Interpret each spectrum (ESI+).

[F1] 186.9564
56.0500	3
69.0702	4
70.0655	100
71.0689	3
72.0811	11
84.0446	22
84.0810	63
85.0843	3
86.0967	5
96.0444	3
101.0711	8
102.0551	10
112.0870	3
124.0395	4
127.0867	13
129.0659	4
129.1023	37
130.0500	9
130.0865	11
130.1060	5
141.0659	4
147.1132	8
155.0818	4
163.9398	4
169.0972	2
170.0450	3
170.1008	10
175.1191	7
Likely inorganic or metal-containing ion. A better scan would help confirm this. Elutes at 36 s.

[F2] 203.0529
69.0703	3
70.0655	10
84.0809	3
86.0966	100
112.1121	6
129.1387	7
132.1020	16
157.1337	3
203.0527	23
No confident match or formula. Elutes at 38 s.

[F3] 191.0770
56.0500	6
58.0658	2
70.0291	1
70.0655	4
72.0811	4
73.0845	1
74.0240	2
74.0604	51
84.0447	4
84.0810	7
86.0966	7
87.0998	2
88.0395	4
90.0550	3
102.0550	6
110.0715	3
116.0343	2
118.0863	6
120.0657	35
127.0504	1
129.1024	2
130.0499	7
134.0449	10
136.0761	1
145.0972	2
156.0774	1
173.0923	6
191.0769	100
Fragments with one fitting formula: 130.0499 C5H8NO3+, 120.0657 C4H10NO3+, 118.0863 C5H12NO2+, 90.0550 C3H8NO2+, 88.0395 C3H6NO2+. Tentative formulas, best first: C5H11N4O4+ 0.25. Elutes at 38 s.

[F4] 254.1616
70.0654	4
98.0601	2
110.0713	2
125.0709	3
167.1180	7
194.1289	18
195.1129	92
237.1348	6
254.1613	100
Tentatively Verpacamide A, NC(N)=NCCCC1NC(=O)C2CCCN2C1=O or a related isomer (C11H19N5O2, [M+H]+). Likely class: Carboxylic acids and derivatives. Elutes at 39 s.
Fragment ions: 254.1613 = C11H20N5O2+ precursor | 237.1348 = C11H17N4O2+ (loss of NH3) | 195.1129 = C10H15N2O2+ (loss of CH5N3) | 194.1289 = C10H16N3O+ (loss of CH4N2O) | 167.1180 = C9H15N2O+ (loss of C2H5N3O)
Chance of each structure for C11H19N5O2 [M+H]+: Verpacamide A, NC(N)=NCCCC1NC(=O)C2CCCN2C1=O: 60% | something else: 40%

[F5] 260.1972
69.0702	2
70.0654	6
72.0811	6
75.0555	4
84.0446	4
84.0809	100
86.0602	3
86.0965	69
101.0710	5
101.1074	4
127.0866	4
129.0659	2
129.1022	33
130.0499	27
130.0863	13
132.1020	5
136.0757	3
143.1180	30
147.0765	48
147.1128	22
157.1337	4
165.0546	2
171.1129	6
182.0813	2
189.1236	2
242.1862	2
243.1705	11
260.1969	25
[M+H]+ of C12H25N3O3; probably H-Lys-Leu-OH, CC(C)CC(NC(=O)C(N)CCCCN)C(=O)O or a near isomer. Likely class: Carboxylic acids and derivatives. Elutes at 39 s.
Fragment ions: 260.1969 = C12H26N3O3+ precursor | 243.1705 = C12H23N2O3+ (loss of NH3) | 171.1129 = C8H15N2O2+ (loss of C4H11NO) | 147.1128 = C6H15N2O2+ (loss of C6H11NO) | 147.0765 = C5H11N2O3+ (loss of C7H15N) | 143.1180 = C7H15N2O+ (loss of C5H11NO2) | 132.1020 = C6H14NO2+ (loss of C6H12N2O) | 130.0863 = C6H12NO2+ (loss of C6H14N2O) | 130.0499 = C5H8NO3+ (loss of C7H18N2) | 129.1022 = C6H13N2O+ (loss of C6H13NO2) | 101.1074 = C5H13N2+ (loss of C7H13NO3) | 101.0710 = C4H9N2O+ (loss of C8H17NO2) | 86.0965 = C5H12N+ (loss of C7H14N2O3) | 84.0809 = C5H10N+ (loss of C7H16N2O3) | 84.0446 = C4H6NO+ (loss of C8H20N2O2) | 72.0811 = C4H10N+ (loss of C8H16N2O3) | 70.0654 = C4H8N+ (loss of C8H18N2O3)
Chance of each structure for C12H25N3O3 [M+H]+: Lysyl-Isoleucine, CCC(C)C(NC(=O)C(N)CCCCN)C(=O)O: 9% | isoleucyl-lysine, CCC(C)C(N)C(=O)NC(CCCCN)C(=O)O: 5% | H-Lys-Leu-OH, CC(C)CC(NC(=O)C(N)CCCCN)C(=O)O: 5% | 6-amino-2-(2-aminohexanoylamino)hexanoic acid, CCCCC(N)C(=O)NC(CCCCN)C(=O)O: 3% | something else: 78%

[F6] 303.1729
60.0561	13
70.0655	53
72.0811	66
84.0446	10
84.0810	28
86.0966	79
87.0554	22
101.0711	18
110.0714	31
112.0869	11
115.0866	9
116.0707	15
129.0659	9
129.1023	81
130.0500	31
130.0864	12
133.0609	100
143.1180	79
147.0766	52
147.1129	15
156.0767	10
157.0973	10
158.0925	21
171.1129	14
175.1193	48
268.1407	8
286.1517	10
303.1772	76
Fragments with one fitting formula: 171.1129 C8H15N2O2+, 157.0973 C7H13N2O2+, 147.1129 C6H15N2O2+, 147.0766 C5H11N2O3+, 143.1180 C7H15N2O+, 130.0864 C6H12NO2+, 130.0500 C5H8NO3+, 129.1023 C6H13N2O+, 129.0659 C5H9N2O2+, 116.0707 C5H10NO2+, 115.0866 C5H11N2O+, 101.0711 C4H9N2O+, 87.0554 C3H7N2O+, 86.0966 C5H12N+, 84.0810 C5H10N+, 84.0446 C4H6NO+, 72.0811 C4H10N+, 70.0655 C4H8N+. Commonly read as 86.0966 (leucine or isoleucine immonium), 84.0810 (lysine or pipecolate immonium), 70.0655 (proline immonium), though other structures fit. Tentative formulas, best first: C14H27N2O3S+ 0.09. Elutes at 39 s.

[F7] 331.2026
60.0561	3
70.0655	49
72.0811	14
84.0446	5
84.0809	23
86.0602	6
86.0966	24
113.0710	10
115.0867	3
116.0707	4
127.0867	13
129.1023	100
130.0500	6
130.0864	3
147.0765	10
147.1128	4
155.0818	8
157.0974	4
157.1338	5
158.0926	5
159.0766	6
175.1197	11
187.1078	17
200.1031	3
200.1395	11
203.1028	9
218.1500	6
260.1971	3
Fragments with one fitting formula: 159.0766 C6H11N2O3+, 157.1338 C8H17N2O+, 155.0818 C7H11N2O2+, 147.0765 C5H11N2O3+, 130.0500 C5H8NO3+, 129.1023 C6H13N2O+, 127.0867 C6H11N2O+, 113.0710 C5H9N2O+, 86.0966 C5H12N+, 86.0602 C4H8NO+, 84.0809 C5H10N+, 84.0446 C4H6NO+, 72.0811 C4H10N+, 70.0655 C4H8N+. Commonly read as 86.0966 (leucine or isoleucine immonium), 84.0809 (lysine or pipecolate immonium), 70.0655 (proline immonium), though other structures fit. Tentative formulas, best first: C19H27N2O3+ 0.16. Elutes at 40 s.

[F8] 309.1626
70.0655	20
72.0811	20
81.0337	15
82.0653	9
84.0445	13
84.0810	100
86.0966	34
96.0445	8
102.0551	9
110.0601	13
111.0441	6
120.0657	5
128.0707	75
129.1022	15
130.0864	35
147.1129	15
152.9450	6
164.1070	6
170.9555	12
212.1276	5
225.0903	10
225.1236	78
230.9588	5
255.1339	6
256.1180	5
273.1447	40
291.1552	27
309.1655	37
Fragments with one fitting formula: 164.1070 C10H14NO+, 147.1129 C6H15N2O2+, 130.0864 C6H12NO2+, 129.1022 C6H13N2O+, 128.0707 C6H10NO2+, 111.0441 C6H7O2+, 110.0601 C6H8NO+, 102.0551 C4H8NO2+, 96.0445 C5H6NO+, 86.0966 C5H12N+, 84.0810 C5H10N+, 84.0445 C4H6NO+, 82.0653 C5H8N+, 81.0337 C5H5O+, 72.0811 C4H10N+, 70.0655 C4H8N+. Commonly read as 86.0966 (leucine or isoleucine immonium), 84.0810 (lysine or pipecolate immonium), 70.0655 (proline immonium), though other structures fit. Elutes at 40 s.

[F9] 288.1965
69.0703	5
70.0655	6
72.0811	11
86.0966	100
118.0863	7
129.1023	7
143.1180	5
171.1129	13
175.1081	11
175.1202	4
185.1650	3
Tentative formulas, best first: C18H26NO2+ 0.78. Top candidate: [M+H]+ of C18H25NO2. Assuming C18H26NO2+: assigned ions: 118.0863 C5H12NO2+, 86.0966 C5H12N+, 72.0811 C4H10N+, 70.0655 C4H8N+, 69.0703 C5H9+. Elutes at 43 s.

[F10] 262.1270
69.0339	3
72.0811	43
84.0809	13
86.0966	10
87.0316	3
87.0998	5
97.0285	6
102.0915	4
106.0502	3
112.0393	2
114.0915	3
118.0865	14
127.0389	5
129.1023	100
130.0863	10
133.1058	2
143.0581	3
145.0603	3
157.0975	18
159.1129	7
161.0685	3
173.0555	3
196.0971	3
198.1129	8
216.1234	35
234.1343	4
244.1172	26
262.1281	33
Mass differences fit H2O to 244.1172. Fragments with one fitting formula: 159.1129 C7H15N2O2+, 157.0975 C7H13N2O2+, 130.0863 C6H12NO2+, 129.1023 C6H13N2O+, 118.0865 C5H12NO2+, 97.0285 C5H5O2+, 86.0966 C5H12N+, 84.0809 C5H10N+, 72.0811 C4H10N+. Elutes at 49 s.

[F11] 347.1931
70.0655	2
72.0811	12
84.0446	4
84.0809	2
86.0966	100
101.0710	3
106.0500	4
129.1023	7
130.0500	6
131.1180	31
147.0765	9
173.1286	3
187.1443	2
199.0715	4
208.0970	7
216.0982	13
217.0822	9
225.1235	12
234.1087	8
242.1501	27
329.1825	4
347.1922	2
Tentatively Ile-Gln-Ser, CCC(C)C(N)C(=O)NC(CCC(N)=O)C(=O)NC(CO)C(=O)O or a related isomer (C14H26N4O6, [M+H]+). Likely class: Polypeptides. Elutes at 51 s.
Fragment ions: 347.1922 = C14H27N4O6+ precursor | 242.1501 = C11H20N3O3+ (loss of C3H7NO3) | 234.1087 = C8H16N3O5+ (loss of C6H11NO) | 225.1235 = C11H17N2O3+ (loss of C3H10N2O3) | 217.0822 = C8H13N2O5+ (loss of C6H14N2O) | 216.0982 = C8H14N3O4+ (loss of C6H13NO2) | 208.0970 = C11H14NO3+ (loss of C3H13N3O3) | 199.0715 = C8H11N2O4+ (loss of C6H16N2O2) | 147.0765 = C5H11N2O3+ | 131.1180 = C6H15N2O+ | 130.0500 = C5H8NO3+ | 129.1023 = C6H13N2O+ | 106.0500 = C3H8NO3+ | 86.0966 = C5H12N+ | 72.0811 = C4H10N+
Chance of each structure for C14H26N4O6 [M+H]+: Ile-Gln-Ser, CCC(C)C(N)C(=O)NC(CCC(N)=O)C(=O)NC(CO)C(=O)O: 20% | Leu-Gln-Ser, CC(C)CC(N)C(=O)NC(CCC(N)=O)C(=O)NC(CO)C(=O)O: 12% | something else: 68%

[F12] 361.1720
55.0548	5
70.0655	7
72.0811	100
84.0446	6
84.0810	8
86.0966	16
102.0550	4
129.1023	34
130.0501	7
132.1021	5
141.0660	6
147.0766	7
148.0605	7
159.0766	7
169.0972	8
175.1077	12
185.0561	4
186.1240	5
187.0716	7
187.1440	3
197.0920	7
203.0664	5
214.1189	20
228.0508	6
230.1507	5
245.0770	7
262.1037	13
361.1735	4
Tentatively Val-Asn-Glu, CC(C)C(N)C(=O)NC(CC(N)=O)C(=O)NC(CCC(=O)O)C(=O)O or a related isomer (C14H24N4O7, [M+H]+). Elutes at 51 s.
Fragment ions: 361.1735 = C14H25N4O7+ precursor | 262.1037 = C9H16N3O6+ (loss of C5H9NO) | 245.0770 = C9H13N2O6+ (loss of C5H12N2O) | 230.1507 = C10H20N3O3+ (loss of C4H5NO4) | 228.0508 = C9H10NO6+ (loss of C5H15N3O) | 214.1189 = C9H16N3O3+ (loss of C5H9NO4) | 203.0664 = C7H11N2O5+ (loss of C7H14N2O2) | 197.0920 = C9H13N2O3+ (loss of C5H12N2O4) | 187.0716 = C7H11N2O4+ (loss of C7H14N2O3) | 186.1240 = C8H16N3O2+ (loss of C6H9NO5) | 175.1077 = C7H15N2O3+ (loss of C7H10N2O4) | 169.0972 = C8H13N2O2+ (loss of C6H12N2O5) | 159.0766 = C6H11N2O3+ | 148.0605 = C5H10NO4+ | 147.0766 = C5H11N2O3+ | 141.0660 = C6H9N2O2+ | 132.1021 = C6H14NO2+ | 130.0501 = C5H8NO3+ | 129.1023 = C6H13N2O+ | 102.0550 = C4H8NO2+ | 86.0966 = C5H12N+ | 84.0810 = C5H10N+ | 84.0446 = C4H6NO+ | 72.0811 = C4H10N+ | 70.0655 = C4H8N+ | 55.0548 = C4H7+
Chance of each structure for C14H24N4O7 [M+H]+: Val-Asn-Glu, CC(C)C(N)C(=O)NC(CC(N)=O)C(=O)NC(CCC(=O)O)C(=O)O: 60% | something else: 40%

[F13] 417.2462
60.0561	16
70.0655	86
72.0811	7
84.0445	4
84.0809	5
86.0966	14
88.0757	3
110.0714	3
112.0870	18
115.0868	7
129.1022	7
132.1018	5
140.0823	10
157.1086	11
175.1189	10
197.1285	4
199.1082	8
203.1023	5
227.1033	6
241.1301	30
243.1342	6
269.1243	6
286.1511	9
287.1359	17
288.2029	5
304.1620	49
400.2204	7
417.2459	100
Tentatively Arg-Glu-Ile, CCC(C)C(NC(=O)C(CCC(=O)O)NC(=O)C(N)CCCN=C(N)N)C(=O)O or a related isomer (C17H32N6O6, [M+H]+). Likely class: Polypeptides. Elutes at 52 s.
Fragment ions: 417.2459 = C17H33N6O6+ precursor | 400.2204 = C17H30N5O6+ (loss of NH3) | 304.1620 = C11H22N5O5+ (loss of C6H11NO) | 288.2029 = C12H26N5O3+ (loss of C5H7NO3) | 287.1359 = C11H19N4O5+ (loss of C6H14N2O) | 286.1511 = C11H20N5O4+ (loss of C6H13NO2) | 269.1243 = C11H17N4O4+ (loss of C6H16N2O2) | 241.1301 = C10H17N4O3+ (loss of C7H16N2O3) | 203.1023 = C8H15N2O4+ | 199.1082 = C9H15N2O3+ | 197.1285 = C10H17N2O2+ | 175.1189 = C6H15N4O2+ | 157.1086 = C6H13N4O+ | 140.0823 = C6H10N3O+ | 132.1018 = C6H14NO2+ | 129.1022 = C6H13N2O+ | 115.0868 = C5H11N2O+ | 112.0870 = C5H10N3+ | 86.0966 = C5H12N+ | 84.0809 = C5H10N+ | 84.0445 = C4H6NO+ | 72.0811 = C4H10N+ | 70.0655 = C4H8N+
Chance of each structure for C17H32N6O6 [M+H]+: Arg-Glu-Ile, CCC(C)C(NC(=O)C(CCC(=O)O)NC(=O)C(N)CCCN=C(N)N)C(=O)O: 18% | Arg-Glu-Leu, CC(C)CC(NC(=O)C(CCC(=O)O)NC(=O)C(N)CCCN=C(N)N)C(=O)O: 11% | something else: 71%

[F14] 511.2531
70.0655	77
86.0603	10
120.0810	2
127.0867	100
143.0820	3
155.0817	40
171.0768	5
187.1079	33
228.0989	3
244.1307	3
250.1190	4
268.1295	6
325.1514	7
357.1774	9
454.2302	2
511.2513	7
Tentatively CC(NC(=O)C1CCCN1C(=O)CNC(=O)C1CC(O)CN1C(=O)C1CCCN1C(=O)CN)C(=O)O or a related isomer (C22H34N6O8, [M+H]+). Likely class: Polypeptides. Elutes at 55 s.
Fragment ions: 511.2513 = C22H35N6O8+ precursor | 357.1774 = C15H25N4O6+ (loss of C7H10N2O2) | 325.1514 = C14H21N4O5+ (loss of C8H14N2O3) | 268.1295 = C12H18N3O4+ | 187.1079 = C8H15N2O3+ | 171.0768 = C7H11N2O3+ | 155.0817 = C7H11N2O2+ | 127.0867 = C6H11N2O+ | 86.0603 = C4H8NO+ | 70.0655 = C4H8N+
Chance of each structure for C22H34N6O8 [M+H]+: CC(NC(=O)C1CCCN1C(=O)CNC(=O)C1CC(O)CN1C(=O)C1CCCN1C(=O)CN)C(=O)O: 65% | something else: 35%

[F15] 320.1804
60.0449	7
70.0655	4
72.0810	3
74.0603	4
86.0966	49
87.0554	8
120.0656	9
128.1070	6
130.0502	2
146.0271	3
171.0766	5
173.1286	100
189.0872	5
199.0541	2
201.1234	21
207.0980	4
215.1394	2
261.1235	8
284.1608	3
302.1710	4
C13H26N3O6+; most likely C13H25N3O6 as [M+H]+. No structure assigned. Likely class: Polypeptides. Elutes at 56 s.
Fragment ions: 302.1710 = C13H24N3O5+ (loss of H2O) | 207.0980 = C7H15N2O5+ (loss of C6H11NO) | 201.1234 = C9H17N2O3+ (loss of C4H9NO3) | 189.0872 = C7H13N2O4+ (loss of C6H13NO2) | 173.1286 = C8H17N2O2+ (loss of C5H9NO4) | 171.0766 = C7H11N2O3+ (loss of C6H15NO3) | 128.1070 = C7H14NO+ (loss of C6H12N2O5) | 120.0656 = C4H10NO3+ | 87.0554 = C3H7N2O+ | 86.0966 = C5H12N+ | 74.0603 = C3H8NO+ | 70.0655 = C4H8N+ | 60.0449 = C2H6NO+
Chance of each structure for C13H25N3O6 [M+H]+: Ser-Ile-Thr, CCC(C)C(NC(=O)C(N)CO)C(=O)NC(C(=O)O)C(C)O: 30% | Ser-Leu-Thr, CC(C)CC(NC(=O)C(N)CO)C(=O)NC(C(=O)O)C(C)O: 7% | something else: 63%

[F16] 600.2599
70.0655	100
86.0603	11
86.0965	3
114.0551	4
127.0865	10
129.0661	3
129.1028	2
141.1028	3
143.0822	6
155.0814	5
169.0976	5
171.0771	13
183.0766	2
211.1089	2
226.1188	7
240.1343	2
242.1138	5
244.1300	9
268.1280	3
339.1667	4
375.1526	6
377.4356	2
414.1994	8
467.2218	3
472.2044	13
Fragments with one fitting formula: 143.0822 C6H11N2O2+, 127.0865 C6H11N2O+, 86.0603 C4H8NO+, 70.0655 C4H8N+. Commonly read as 70.0655 (proline immonium), though other structures fit. Elutes at 56 s.

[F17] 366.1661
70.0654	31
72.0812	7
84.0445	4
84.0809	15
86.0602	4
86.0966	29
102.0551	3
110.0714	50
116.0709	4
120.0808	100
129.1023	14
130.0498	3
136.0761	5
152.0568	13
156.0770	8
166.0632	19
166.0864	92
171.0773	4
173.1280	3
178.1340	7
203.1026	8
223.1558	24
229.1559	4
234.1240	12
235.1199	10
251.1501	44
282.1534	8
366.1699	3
C17H24N3O6+; most likely C17H23N3O6 as [M+H]+. No structure assigned. Elutes at 59 s.
Fragment ions: 366.1699 = C17H24N3O6+ precursor | 234.1240 = C12H16N3O2+ (loss of C5H8O4) | 203.1026 = C8H15N2O4+ (loss of C9H9NO2) | 178.1340 = C10H16N3+ (loss of C7H8O6) | 171.0773 = C7H11N2O3+ (loss of C10H13NO3) | 166.0864 = C9H12NO2+ | 166.0632 = C9H10O3+• | 156.0770 = C6H10N3O2+ | 136.0761 = C8H10NO+ | 129.1023 = C6H13N2O+ | 120.0808 = C8H10N+ | 110.0714 = C5H8N3+ | 86.0966 = C5H12N+ | 84.0809 = C5H10N+ | 84.0445 = C4H6NO+ | 72.0812 = C4H10N+ | 70.0654 = C4H8N+

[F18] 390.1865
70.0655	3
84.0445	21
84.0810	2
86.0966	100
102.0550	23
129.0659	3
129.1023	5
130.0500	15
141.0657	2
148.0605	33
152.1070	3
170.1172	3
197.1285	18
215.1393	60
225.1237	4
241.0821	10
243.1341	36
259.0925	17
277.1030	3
Tentatively Leu-Glu-Glu, CC(C)CC(N)C(=O)NC(CCC(=O)O)C(=O)NC(CCC(=O)O)C(=O)O or a related isomer (C16H27N3O8, [M+H]+). Likely class: Polypeptides. Elutes at 60 s.
Fragment ions: 259.0925 = C10H15N2O6+ (loss of C6H13NO2) | 243.1341 = C11H19N2O4+ (loss of C5H9NO4) | 241.0821 = C10H13N2O5+ (loss of C6H15NO3) | 215.1393 = C10H19N2O3+ (loss of C6H9NO5) | 197.1285 = C10H17N2O2+ (loss of C6H11NO6) | 148.0605 = C5H10NO4+ | 130.0500 = C5H8NO3+ | 129.1023 = C6H13N2O+ | 102.0550 = C4H8NO2+ | 86.0966 = C5H12N+ | 84.0445 = C4H6NO+
Chance of each structure for C16H27N3O8 [M+H]+: Leu-Glu-Glu, CC(C)CC(N)C(=O)NC(CCC(=O)O)C(=O)NC(CCC(=O)O)C(=O)O: 40% | Ile-Glu-Glu, CCC(C)C(N)C(=O)NC(CCC(=O)O)C(=O)NC(CCC(=O)O)C(=O)O: 6% | something else: 54%

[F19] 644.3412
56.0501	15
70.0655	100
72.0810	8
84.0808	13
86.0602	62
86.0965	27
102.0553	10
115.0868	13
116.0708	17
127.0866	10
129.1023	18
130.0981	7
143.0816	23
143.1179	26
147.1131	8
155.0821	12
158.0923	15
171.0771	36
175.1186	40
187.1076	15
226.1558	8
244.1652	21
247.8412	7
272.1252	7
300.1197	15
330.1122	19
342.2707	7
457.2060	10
Ion formula probably C31H46N7O8+. Another ion of the same compound would help confirm this. Elutes at 62 s.
Fragment ions: 457.2060 = C18H29N6O8+ (loss of C13H17N) | 330.1122 = C21H16NO3+ | 244.1652 = C11H22N3O3+ | 226.1558 = C11H20N3O2+ | 187.1076 = C8H15N2O3+ | 175.1186 = C6H15N4O2+ | 171.0771 = C7H11N2O3+ | 158.0923 = C6H12N3O2+ | 155.0821 = C7H11N2O2+ | 147.1131 = C6H15N2O2+ | 143.1179 = C7H15N2O+ | 143.0816 = C6H11N2O2+ | 130.0981 = C5H12N3O+ | 129.1023 = C6H13N2O+ | 127.0866 = C6H11N2O+ | 116.0708 = C5H10NO2+ | 115.0868 = C5H11N2O+ | 102.0553 = C4H8NO2+ | 86.0965 = C5H12N+ | 86.0602 = C4H8NO+ | 84.0808 = C5H10N+ | 72.0810 = C4H10N+ | 70.0655 = C4H8N+ | 56.0501 = C3H6N+

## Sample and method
MS platform: Q Exactive
Preparation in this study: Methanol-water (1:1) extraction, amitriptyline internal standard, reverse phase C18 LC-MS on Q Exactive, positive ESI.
Sample: extract: methanol-water (1:1); medium: diluted BHI; treatment: none (BHI only); method: C18 reverse phase, positive ESI, Q Exactive; setting: anaerobic; run type: medium control; time: 12 h
Project: Bacteroides thetaiotaomicron
Accession: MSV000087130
